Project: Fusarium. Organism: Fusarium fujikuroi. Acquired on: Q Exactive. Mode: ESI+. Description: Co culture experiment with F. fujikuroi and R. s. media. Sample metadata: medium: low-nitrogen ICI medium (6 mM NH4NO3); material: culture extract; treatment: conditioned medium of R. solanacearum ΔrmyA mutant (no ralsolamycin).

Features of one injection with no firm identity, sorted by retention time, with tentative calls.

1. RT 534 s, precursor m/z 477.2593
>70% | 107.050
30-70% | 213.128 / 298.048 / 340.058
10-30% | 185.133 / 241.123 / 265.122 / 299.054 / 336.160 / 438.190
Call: Likely Lankacidin C, CC(=O)C(=O)NC1C=C(C)C=CC(O)CC=C(C)C=CC(O)CC2OC(=O)C1(C)C(=O)C2C (C25H33NO7, [M+NH4]+). A better scan would help confirm this. (p = 0.77).
Peaks:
241.123 = C16H17O2+
213.128 = C15H17O+
185.133 = C14H17+
107.050 = C7H7O+
Ranked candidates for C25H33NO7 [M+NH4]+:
Lankacidin C, CC(=O)C(=O)NC1C=C(C)C=CC(O)CC=C(C)C=CC(O)CC2OC(=O)C1(C)C(=O)C2C (77%)
other (23%)

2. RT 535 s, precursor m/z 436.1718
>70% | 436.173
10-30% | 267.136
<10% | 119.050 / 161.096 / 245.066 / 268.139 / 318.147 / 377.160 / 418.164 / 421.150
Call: Ion formula probably C23H27NNaO6+. (p = 0.51).
Peaks:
436.173 = C23H27NNaO6+ (precursor)
421.150 = C22H24NNaO6+•
418.164 = C23H25NNaO5+ loss of H2O
377.160 = C21H24NNaO4+•
318.147 = C19H21NNaO2+
267.136 = C16H20NaO2+
245.066 = C11H12NNaO4+•
161.096 = C11H13O+
119.050 = C8H7O+

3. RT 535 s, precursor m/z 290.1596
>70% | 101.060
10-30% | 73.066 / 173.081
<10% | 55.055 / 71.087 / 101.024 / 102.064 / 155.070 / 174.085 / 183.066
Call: C13H24NO6+; most likely C13H20O6 as [M+NH4]+. No structure assigned. (p = 0.86).
Peaks:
173.081 = C8H13O4+
155.070 = C8H11O3+
101.060 = C5H9O2+
73.066 = C4H9O+

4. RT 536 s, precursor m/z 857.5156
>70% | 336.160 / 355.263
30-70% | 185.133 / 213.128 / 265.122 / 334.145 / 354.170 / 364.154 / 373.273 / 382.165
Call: Formula: undetermined. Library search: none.

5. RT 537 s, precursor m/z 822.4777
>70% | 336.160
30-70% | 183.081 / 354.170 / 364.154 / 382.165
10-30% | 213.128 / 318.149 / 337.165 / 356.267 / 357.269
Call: Formula: undetermined. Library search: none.

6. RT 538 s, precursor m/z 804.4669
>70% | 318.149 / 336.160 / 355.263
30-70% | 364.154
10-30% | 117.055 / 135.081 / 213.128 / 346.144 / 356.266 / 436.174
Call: Low-mass fragments fit 117.055 C5H9O3+. Formula: undetermined. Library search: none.

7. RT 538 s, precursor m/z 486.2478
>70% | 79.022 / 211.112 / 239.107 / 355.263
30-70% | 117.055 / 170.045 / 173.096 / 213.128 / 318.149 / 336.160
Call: Low-mass fragments fit 117.055 C5H9O3+. Formula: undetermined. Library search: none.

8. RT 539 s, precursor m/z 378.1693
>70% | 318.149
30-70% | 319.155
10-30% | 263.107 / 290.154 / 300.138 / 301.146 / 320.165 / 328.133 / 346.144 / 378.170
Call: Ion formula probably C23H24NO4+. (p = 0.59).
Peaks:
378.170 = C23H24NO4+ (precursor)
346.144 = C22H20NO3+ loss of CH4O
328.133 = C22H18NO2+ loss of CH6O2
320.165 = C21H22NO2+ loss of C2H2O2
318.149 = C21H20NO2+ loss of C2H4O2
301.146 = C18H21O4+ loss of C5H3N
300.138 = C21H18NO+ loss of C2H6O3
290.154 = C20H20NO+ loss of C3H4O3
263.107 = C18H15O2+

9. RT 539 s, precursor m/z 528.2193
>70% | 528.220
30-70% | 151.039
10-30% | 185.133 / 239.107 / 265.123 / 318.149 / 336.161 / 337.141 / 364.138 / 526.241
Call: Tentative formulas, best first: C23H34N3O11+ 0.09. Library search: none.

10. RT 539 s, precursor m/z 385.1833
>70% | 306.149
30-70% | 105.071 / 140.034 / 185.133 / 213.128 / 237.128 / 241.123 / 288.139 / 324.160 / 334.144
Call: Likely calcium adduct ion: CaC17H33N2O3S+. (p = 0.67)

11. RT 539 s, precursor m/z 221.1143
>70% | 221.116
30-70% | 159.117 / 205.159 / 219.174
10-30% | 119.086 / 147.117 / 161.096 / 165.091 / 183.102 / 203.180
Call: Ion formula probably C11H18NaO3+. The call may need more than this one scan. (p = 0.72).
Peaks:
221.116 = C11H18NaO3+ (precursor)
183.102 = C10H15O3+ loss of CH3Na
165.091 = C10H13O2+ loss of CH5NaO
161.096 = C11H13O+ loss of H5NaO2
147.117 = C11H15+ loss of H3NaO3
119.086 = C9H11+

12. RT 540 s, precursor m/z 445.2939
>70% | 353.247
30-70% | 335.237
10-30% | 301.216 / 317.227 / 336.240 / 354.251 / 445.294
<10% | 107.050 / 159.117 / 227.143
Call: Ion formula probably C27H41O5+. Likely class: Steroids and steroid derivatives. May be an in-source fragment. (p = 0.77).
Peaks:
445.294 = C27H41O5+ (precursor)
353.247 = C24H33O2+ loss of C3H8O3
335.237 = C24H31O+
317.227 = C24H29+
301.216 = C20H29O2+
227.143 = C16H19O+
159.117 = C12H15+
107.050 = C7H7O+

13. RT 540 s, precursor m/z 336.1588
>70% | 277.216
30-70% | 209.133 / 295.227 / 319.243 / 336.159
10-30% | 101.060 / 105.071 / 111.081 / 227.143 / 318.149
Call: Composition C21H22NO3+; not identified further. A better scan would help confirm this. (p = 0.95).
Peaks:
336.159 = C21H22NO3+ (precursor)
318.149 = C21H20NO2+ loss of H2O
227.143 = C16H19O+
209.133 = C16H17+
111.081 = C7H11O+
105.071 = C8H9+
101.060 = C5H9O2+

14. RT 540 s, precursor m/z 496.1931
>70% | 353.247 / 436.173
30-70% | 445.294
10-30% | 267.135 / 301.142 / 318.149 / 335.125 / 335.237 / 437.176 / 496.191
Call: Ion formula probably C25H31NNaO8+. A better scan would help confirm this.

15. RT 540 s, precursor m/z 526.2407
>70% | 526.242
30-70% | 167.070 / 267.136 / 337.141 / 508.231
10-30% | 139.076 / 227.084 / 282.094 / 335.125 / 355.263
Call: C27H37NNaO8+; most likely C27H37NO8 as [M+Na]+. No structure assigned. (p = 0.89).
Peaks:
526.242 = C27H37NNaO8+ (precursor)
508.231 = C27H35NNaO7+ loss of H2O
267.136 = C16H20NaO2+
167.070 = C9H11O3+
139.076 = C8H11O2+

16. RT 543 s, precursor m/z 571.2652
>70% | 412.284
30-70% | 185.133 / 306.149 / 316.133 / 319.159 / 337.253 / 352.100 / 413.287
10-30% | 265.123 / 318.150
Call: Formula: undetermined. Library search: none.

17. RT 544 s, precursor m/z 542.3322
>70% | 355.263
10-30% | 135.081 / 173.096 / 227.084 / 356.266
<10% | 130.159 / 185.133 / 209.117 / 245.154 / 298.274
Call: Ion formula probably C28H48NO9+. Another ion of the same compound would help confirm this. Much of the strong signal is not assigned to this ion.

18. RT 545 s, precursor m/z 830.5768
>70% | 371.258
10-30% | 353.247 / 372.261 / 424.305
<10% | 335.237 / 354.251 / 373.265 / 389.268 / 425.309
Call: [2M+NH4]+ of C24H38O5; probably 3-Dehydrocholic acid, CC(CCC(=O)O)C1CCC2C3C(O)CC4CC(=O)CCC4(C)C3CC(O)C12C or a near isomer. Likely class: Steroids and steroid derivatives. Another ion of the same compound would help confirm this. (p = 0.81).
Peaks:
371.258 = C24H35O3+
353.247 = C24H33O2+
335.237 = C24H31O+

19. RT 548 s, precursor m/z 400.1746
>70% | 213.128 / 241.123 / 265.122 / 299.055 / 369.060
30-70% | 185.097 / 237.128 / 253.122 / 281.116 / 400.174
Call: C22H26NO6+; most likely C22H25NO6 as [M+H]+. No structure assigned. (p = 0.80).
Peaks:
400.174 = C22H26NO6+ (precursor)
299.055 = C16H11O6+
265.122 = C18H17O2+
253.122 = C17H17O2+
241.123 = C16H17O2+
237.128 = C17H17O+
213.128 = C15H17O+
185.097 = C13H13O+

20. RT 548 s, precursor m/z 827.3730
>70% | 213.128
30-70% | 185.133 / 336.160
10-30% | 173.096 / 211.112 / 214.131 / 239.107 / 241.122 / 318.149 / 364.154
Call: Formula: undetermined. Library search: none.

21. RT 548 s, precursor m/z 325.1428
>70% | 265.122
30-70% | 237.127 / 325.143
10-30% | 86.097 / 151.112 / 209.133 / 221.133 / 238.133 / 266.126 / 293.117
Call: Losses from the precursor: CH4O to 293.117, C2H4O2 to 265.122. Low-mass fragments fit 86.097 C5H12N+. Formula: undetermined. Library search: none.

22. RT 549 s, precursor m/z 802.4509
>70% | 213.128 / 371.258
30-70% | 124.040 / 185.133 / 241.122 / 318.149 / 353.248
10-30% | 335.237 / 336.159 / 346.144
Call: Low-mass fragments fit 124.040 C6H6NO2+. Formula: undetermined. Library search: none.

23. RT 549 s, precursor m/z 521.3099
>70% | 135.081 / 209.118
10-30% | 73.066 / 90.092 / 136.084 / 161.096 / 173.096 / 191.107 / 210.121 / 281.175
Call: C29H45O8+; most likely C29H44O8 as [M+H]+. No structure assigned. Likely class: Benzene and substituted derivatives. (p = 0.87).
Peaks:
281.175 = C16H25O4+
209.118 = C12H17O3+
191.107 = C12H15O2+
173.096 = C12H13O+
161.096 = C11H13O+
135.081 = C9H11O+
73.066 = C4H9O+

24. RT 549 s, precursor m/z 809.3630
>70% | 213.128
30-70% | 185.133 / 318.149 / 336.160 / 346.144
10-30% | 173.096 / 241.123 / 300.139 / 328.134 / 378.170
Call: Formula: undetermined. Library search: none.

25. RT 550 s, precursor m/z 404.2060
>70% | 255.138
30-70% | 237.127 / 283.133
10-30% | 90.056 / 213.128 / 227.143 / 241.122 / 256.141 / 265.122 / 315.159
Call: C22H30NO6+; most likely C22H29NO6 as [M+H]+. No structure assigned. (p = 0.86).
Peaks:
315.159 = C19H23O4+ loss of C3H7NO2
283.133 = C18H19O3+
255.138 = C17H19O2+
241.122 = C16H17O2+
237.127 = C17H17O+
227.143 = C16H19O+
213.128 = C15H17O+
90.056 = C3H8NO2+

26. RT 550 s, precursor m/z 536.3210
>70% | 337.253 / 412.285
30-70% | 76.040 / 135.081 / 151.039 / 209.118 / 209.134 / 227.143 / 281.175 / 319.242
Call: Ion formula probably C29H46NO8+. (p = 0.51).
Peaks:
412.285 = C26H38NO3+
337.253 = C24H33O+
281.175 = C16H25O4+
227.143 = C16H19O+
209.134 = C16H17+
209.118 = C12H17O3+
151.039 = C8H7O3+
135.081 = C9H11O+
76.040 = C2H6NO2+

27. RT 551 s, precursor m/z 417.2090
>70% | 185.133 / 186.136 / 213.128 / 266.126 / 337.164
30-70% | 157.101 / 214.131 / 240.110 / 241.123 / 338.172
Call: Losses from the precursor: C8H13NO5 to 214.131. Low-mass fragments fit 157.101 C12H13+. Formula: undetermined. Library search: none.

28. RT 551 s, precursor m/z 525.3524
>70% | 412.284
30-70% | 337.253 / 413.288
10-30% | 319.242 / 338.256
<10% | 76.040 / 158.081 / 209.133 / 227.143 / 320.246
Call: C28H49N2O7+; most likely C28H45NO7 as [M+NH4]+. No structure assigned.

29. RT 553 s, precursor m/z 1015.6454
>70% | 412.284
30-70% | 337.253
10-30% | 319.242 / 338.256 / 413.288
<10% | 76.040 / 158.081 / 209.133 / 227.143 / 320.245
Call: Ion formula probably C56H91N2O14+. Likely class: Steroids and steroid derivatives. (p = 0.82).
Peaks:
412.284 = C26H38NO3+
337.253 = C24H33O+
319.242 = C24H31+
227.143 = C16H19O+
209.133 = C16H17+
158.081 = C7H12NO3+
76.040 = C2H6NO2+
Ranked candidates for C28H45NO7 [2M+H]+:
CC(=O)OC1CCC2(C)C(C1)CC(O)C1C2CC(O)C2(C)C(C(C)CCC(=O)NCC(=O)O)CCC12 (in silico) (7%)
CC(=O)OC1CC2CC(O)CCC2(C)C2CC(O)C3(C)C(C(C)CCC(=O)NCC(=O)O)CCC3C12 (in silico) (5%)
CC(=O)OC1CC2C(C(O)CC3CC(O)CCC32C)C2CCC(C(C)CCC(=O)NCC(=O)O)C12C (in silico) (3%)
other (85%)

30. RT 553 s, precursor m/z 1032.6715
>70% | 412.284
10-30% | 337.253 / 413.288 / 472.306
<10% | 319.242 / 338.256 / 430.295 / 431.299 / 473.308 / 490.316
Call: C56H94N3O14+; most likely C28H45NO7 as [2M+NH4]+. No structure assigned. Likely class: Steroids and steroid derivatives. Another ion of the same compound would help confirm this. (p = 0.85).
Peaks:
412.284 = C26H38NO3+
319.242 = C24H31+
